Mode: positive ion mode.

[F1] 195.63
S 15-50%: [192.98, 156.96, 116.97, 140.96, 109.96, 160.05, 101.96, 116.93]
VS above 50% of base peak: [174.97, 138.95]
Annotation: Likely inorganic or metal-containing ion. Confidence 0.65. Retention time: 13.9 min.

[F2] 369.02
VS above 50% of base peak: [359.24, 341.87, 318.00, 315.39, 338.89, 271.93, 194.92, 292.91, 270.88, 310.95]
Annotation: Likely inorganic or metal-containing ion. Confidence 0.65. Retention time: 13.7 min.

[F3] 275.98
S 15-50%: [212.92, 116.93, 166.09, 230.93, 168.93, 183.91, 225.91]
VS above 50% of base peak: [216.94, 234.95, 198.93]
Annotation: Likely inorganic or metal-containing ion. Confidence 0.65. Retention time: 13.8 min.

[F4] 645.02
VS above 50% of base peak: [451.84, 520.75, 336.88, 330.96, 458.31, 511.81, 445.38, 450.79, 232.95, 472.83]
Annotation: Likely inorganic or metal-containing ion. Confidence 0.65. Retention time: 13.9 min.

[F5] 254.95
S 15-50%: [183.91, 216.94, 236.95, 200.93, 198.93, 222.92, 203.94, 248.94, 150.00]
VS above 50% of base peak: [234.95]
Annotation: Likely inorganic or metal-containing ion. Confidence 0.65. Retention time: 13.9 min.

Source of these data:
Organism or sample type: Homo sapiens
Acquired on: maXis
Preparation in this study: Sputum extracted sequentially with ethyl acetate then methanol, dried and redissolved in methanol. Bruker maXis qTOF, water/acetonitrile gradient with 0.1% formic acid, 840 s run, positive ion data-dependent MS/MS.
Sample: clinical group: cystic fibrosis; method: Bruker maXis qTOF, positive mode, LC-MS/MS; material: sputum; extract: ethyl acetate then methanol
Title: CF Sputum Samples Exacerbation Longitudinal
